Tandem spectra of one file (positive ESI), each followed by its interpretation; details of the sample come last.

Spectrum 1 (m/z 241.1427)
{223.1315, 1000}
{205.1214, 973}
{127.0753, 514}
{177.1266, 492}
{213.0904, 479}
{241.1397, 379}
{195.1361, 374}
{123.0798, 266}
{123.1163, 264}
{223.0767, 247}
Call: Ion C13H21O4+, likely [M+H]+ of C13H20O4; structure open. Estimated probability 0.80. tR 5.5 min.

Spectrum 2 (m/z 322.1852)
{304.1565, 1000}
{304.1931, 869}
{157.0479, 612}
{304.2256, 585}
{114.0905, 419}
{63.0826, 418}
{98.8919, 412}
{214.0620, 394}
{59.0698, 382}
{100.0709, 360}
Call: Ion formula probably C14H28NO7+. A better scan would help confirm this. tR 6.1 min.

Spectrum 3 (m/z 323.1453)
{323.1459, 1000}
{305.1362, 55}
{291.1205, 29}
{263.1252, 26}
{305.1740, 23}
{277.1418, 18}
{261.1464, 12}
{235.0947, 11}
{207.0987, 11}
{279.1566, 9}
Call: Ion C15H24NaO6+, likely [M+Na]+ of C15H24O6; structure open. A better scan would help confirm this. Estimated probability 0.88. tR 5.0 min.

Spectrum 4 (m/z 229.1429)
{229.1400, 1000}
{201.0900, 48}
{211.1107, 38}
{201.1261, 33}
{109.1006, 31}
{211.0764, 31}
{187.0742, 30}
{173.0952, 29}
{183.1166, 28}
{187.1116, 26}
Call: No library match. No confident formula. By mass alone: 109.1006 C8H13+. tR 6.0 min.

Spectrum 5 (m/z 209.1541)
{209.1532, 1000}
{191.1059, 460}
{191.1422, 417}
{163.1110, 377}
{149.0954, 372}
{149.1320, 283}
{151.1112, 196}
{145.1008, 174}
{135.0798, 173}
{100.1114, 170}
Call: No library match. No confident formula. Mass differences fit C2H4O2 to 149.1320. By mass alone: 163.1110 C11H15O+, 149.1320 C11H17+, 149.0954 C10H13O+. tR 5.9 min.

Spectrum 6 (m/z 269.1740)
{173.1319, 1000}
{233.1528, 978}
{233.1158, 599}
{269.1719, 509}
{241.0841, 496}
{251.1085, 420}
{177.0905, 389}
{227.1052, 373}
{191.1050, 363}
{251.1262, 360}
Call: Main product ions: 233.1528 C15H21O2+, 173.1319 C13H17+. Ion C15H25O4+, likely [M+H]+ of C15H24O4; structure open. Estimated probability 0.89. tR 5.9 min.

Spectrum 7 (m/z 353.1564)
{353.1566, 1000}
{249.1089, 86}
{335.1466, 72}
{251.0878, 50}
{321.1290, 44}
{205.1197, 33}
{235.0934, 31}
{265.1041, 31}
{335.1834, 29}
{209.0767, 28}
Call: Ion formula probably C16H26NaO7+. Estimated probability 0.56. tR 4.9 min.

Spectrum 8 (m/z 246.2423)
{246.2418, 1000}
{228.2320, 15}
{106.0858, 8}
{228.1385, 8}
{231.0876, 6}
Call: Ion formula C14H32NO2+; adduct and structure open. Estimated probability 1.00. tR 6.1 min.
Ranked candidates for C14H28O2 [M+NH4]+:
- Myristic acid, CCCCCCCCCCCCCC(=O)O: 0.27
- not listed: 0.73

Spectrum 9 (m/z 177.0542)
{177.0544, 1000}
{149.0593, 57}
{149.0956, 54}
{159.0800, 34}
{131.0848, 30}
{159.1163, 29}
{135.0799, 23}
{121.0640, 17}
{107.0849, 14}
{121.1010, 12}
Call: Ion formula probably C10H9O3+. This spectrum alone may not be enough to confirm it. tR 4.8 min.

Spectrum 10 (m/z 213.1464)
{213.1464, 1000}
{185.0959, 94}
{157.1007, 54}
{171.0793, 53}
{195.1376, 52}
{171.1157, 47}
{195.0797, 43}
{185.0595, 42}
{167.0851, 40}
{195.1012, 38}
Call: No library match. No confident formula. tR 6.3 min.

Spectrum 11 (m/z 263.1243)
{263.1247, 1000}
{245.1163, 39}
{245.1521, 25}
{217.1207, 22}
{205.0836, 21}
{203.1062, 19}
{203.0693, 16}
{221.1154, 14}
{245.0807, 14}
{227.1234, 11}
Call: Ion formula C13H20NaO4+; adduct and structure open. Another ion of the same compound would help confirm this. tR 5.0 min.

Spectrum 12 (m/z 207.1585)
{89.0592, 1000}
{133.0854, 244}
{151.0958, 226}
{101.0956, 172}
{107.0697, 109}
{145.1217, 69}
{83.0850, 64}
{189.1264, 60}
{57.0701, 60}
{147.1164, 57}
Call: Fragment formulas: 151.0958 C6H15O4+, 145.1217 C8H17O2+, 133.0854 C6H13O3+, 107.0697 C4H11O3+, 101.0956 C6H13O+, 89.0592 C4H9O2+. [M+H]+ of C10H22O4; best candidate, uncertain: Triethylene glycol monobutyl ether, CCCCOCCOCCOCCO. Class: Organooxygen compounds. Estimated probability 0.64. tR 4.8 min.
Ranked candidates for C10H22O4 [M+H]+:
- Triethylene glycol monobutyl ether, CCCCOCCOCCOCCO: 0.64
- not listed: 0.36

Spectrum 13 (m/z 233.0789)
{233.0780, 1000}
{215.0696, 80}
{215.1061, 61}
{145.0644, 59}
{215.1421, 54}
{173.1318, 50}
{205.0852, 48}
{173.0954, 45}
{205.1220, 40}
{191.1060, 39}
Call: Ion formula probably C11H14NaO4+. tR 5.0 min.

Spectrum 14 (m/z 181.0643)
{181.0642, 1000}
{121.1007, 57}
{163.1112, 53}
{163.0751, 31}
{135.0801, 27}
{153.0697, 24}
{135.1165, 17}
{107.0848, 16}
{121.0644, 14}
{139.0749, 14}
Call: Ion formula C13H9O+; adduct and structure open. Possibly formed in the source. tR 5.4 min.

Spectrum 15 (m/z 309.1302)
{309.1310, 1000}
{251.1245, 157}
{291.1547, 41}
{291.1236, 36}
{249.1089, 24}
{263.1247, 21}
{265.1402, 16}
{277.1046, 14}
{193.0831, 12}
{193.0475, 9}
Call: Fragments: 277.1046 C13H18NaO5+, 265.1402 C13H22NaO4+, 263.1247 C13H20NaO4+, 251.1245 C12H20NaO4+, 249.1089 C12H18NaO4+, 193.0831 C9H14NaO3+. Ion C14H22NaO6+, likely [M+Na]+ of C14H22O6; structure open. Estimated probability 0.76. tR 4.7 min.

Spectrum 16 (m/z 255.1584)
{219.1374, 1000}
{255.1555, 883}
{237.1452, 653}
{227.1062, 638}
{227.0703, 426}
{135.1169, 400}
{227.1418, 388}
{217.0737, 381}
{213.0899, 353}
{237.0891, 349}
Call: Fragment formulas: 219.1374 C14H19O2+, 135.1169 C10H15+. Ion C14H23O4+, likely [M+H]+ of C14H22O4; structure open. tR 6.1 min.

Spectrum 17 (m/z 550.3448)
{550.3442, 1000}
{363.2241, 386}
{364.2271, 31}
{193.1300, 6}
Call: Ion formula probably C27H49N3NaO7+. Estimated probability 0.67. tR 5.8 min.

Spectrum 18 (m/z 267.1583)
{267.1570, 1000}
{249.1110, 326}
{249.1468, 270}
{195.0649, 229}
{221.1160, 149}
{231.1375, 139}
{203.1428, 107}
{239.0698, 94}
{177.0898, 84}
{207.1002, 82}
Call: Ion formula C15H23O4+; adduct and structure open. Estimated probability 1.00. tR 5.5 min.
Ranked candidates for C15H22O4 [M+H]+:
- CC1=COC2OC3(C)CCC4C(C)CCC1C24OO3: 0.11
- not listed: 0.89

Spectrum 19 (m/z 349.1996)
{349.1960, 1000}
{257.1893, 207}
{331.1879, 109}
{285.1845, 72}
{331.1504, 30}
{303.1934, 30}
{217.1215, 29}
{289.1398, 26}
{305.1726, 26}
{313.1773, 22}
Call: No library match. No confident formula. Mass differences fit H2O to 331.1879, 2 H2O to 313.1773, CH2O2 to 303.1934, CH2O2 + H2O to 285.1845. tR 6.3 min.

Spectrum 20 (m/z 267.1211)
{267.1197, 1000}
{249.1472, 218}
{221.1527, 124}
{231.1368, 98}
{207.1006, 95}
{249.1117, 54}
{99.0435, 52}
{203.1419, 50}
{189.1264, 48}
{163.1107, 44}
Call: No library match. No confident formula. Mass differences fit C2H4O2 to 207.1006. By mass alone: 163.1107 C11H15O+, 99.0435 C5H7O2+. tR 5.0 min.

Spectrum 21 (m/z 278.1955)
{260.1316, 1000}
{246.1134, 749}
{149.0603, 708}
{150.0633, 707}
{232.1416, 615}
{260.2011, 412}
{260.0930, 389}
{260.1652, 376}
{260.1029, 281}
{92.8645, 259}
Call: Ion formula probably C13H28NO5+. This spectrum alone may not be enough to confirm it. tR 4.7 min.

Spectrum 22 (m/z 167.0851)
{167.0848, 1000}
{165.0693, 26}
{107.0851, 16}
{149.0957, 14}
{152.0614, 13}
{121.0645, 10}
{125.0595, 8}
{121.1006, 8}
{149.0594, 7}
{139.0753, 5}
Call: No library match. No confident formula. tR 5.8 min.

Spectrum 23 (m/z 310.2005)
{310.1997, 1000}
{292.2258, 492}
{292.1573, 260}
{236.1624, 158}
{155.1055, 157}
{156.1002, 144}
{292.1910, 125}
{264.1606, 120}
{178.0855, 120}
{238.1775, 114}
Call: Ion formula probably C17H28NO4+. tR 5.3 min.

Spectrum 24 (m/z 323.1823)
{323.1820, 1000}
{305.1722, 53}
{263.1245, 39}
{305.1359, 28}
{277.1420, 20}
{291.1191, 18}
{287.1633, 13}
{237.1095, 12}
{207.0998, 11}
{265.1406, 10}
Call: Ion formula probably C16H28NaO5+. Another ion of the same compound would help confirm this. tR 5.6 min.

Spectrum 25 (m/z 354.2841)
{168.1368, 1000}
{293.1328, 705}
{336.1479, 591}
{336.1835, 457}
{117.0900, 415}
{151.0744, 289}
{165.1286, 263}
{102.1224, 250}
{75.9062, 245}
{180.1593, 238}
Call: Ion formula C17H40NO6+; adduct and structure open. A better scan would help confirm this. tR 5.0 min.

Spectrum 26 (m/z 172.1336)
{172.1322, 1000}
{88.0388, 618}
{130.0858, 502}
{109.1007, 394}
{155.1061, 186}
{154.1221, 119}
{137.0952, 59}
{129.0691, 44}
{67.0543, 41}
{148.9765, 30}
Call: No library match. No confident formula. Mass differences fit NH3 to 155.1061, H2O to 154.1221, C3H6 to 130.0858. By mass alone: 130.0858 C6H12NO2+, 109.1007 C8H13+, 88.0388 C3H6NO2+. tR 5.1 min.

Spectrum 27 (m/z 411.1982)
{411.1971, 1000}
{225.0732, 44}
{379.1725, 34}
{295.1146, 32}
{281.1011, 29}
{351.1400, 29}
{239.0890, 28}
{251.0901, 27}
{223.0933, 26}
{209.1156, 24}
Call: Fragment formulas: 379.1725 C18H28NaO7+, 225.0732 C9H14NaO5+. Ion formula probably C19H32NaO8+. Estimated probability 0.55. tR 6.3 min.

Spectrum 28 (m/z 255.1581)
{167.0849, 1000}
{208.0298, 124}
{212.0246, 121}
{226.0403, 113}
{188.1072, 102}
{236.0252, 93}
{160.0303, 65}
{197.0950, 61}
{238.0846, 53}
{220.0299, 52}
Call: Ion formula probably C14H23O4+. Another ion of the same compound would help confirm this. Estimated probability 0.76. tR 5.7 min.

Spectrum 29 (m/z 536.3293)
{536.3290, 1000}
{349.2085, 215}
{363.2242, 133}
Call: Ion formula probably C26H47N3NaO7+. Estimated probability 0.67. tR 5.5 min.

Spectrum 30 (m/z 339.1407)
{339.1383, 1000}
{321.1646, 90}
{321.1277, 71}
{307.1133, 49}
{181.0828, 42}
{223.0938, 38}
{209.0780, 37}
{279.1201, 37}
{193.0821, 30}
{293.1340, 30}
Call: Ion C15H24NaO7+, likely [M+Na]+ of C15H24O7; structure open. Estimated probability 0.78. tR 4.9 min.

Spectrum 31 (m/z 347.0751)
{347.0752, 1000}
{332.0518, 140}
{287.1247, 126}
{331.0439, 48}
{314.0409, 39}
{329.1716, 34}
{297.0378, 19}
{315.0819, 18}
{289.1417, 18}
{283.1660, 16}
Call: Fragments: 331.0439 C16H11O8+, 297.0378 C16H9O6+. Ion C17H15O8+, likely [M+H]+ of C17H14O8; structure open. tR 5.9 min.

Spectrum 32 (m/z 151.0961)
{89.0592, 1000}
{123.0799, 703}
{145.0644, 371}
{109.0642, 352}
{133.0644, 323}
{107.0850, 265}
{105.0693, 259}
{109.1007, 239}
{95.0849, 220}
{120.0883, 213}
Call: Ion formula C6H15O4+; adduct and structure open. Possibly formed in the source. tR 4.8 min.

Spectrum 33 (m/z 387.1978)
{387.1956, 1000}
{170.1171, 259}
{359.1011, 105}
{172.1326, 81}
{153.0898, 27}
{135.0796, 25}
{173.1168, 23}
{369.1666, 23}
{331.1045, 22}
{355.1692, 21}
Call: Ion formula C17H32NaO8+; adduct and structure open. Another ion of the same compound would help confirm this. tR 5.5 min.

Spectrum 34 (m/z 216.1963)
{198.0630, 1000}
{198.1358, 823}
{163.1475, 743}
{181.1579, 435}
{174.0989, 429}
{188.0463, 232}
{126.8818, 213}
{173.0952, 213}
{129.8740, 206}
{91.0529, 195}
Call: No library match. No confident formula. tR 5.9 min.

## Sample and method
Source given for the study: environmental samples
MS platform: LTQ Orbitrap Elite
Material: sea spray aerosol on filter
Dataset: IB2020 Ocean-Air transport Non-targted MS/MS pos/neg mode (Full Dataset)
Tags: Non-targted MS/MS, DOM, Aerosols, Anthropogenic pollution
